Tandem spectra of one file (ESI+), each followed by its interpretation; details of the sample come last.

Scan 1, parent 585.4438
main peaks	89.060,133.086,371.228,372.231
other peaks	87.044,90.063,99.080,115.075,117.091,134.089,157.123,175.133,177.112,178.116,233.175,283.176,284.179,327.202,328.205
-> Small ions: 133.086 C6H13O3+, 117.091 C6H13O2+, 115.075 C6H11O2+, 89.060 C4H9O2+, 87.044 C4H7O2+. Possible markers: 133.086 (polyethylene glycol unit), 89.060 (polyethylene glycol unit). No confident formula. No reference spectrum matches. tR 13.9 min.

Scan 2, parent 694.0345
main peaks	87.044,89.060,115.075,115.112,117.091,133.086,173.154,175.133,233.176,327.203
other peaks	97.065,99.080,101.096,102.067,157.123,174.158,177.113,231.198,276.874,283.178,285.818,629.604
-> Small ions: 173.154 C10H21O2+, 157.123 C9H17O2+, 133.086 C6H13O3+, 117.091 C6H13O2+, 115.112 C7H15O+, 115.075 C6H11O2+, 101.096 C6H13O+, 99.080 C6H11O+, 97.065 C6H9O+, 89.060 C4H9O2+, 87.044 C4H7O2+. Possible markers: 133.086 (polyethylene glycol unit), 89.060 (polyethylene glycol unit). No confident formula. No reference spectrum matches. tR 13.9 min.

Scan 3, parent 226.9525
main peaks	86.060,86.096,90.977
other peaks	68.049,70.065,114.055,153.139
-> Likely salt cluster ion: C3H3O6Na4+. tR 13.9 min.

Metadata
Source: Burkholderia
Instrument: Orbitrap ID-X
Extract: XAD resin
Medium: 2S4G
Method: Orbitrap ID-X LC-MS/MS
Dataset: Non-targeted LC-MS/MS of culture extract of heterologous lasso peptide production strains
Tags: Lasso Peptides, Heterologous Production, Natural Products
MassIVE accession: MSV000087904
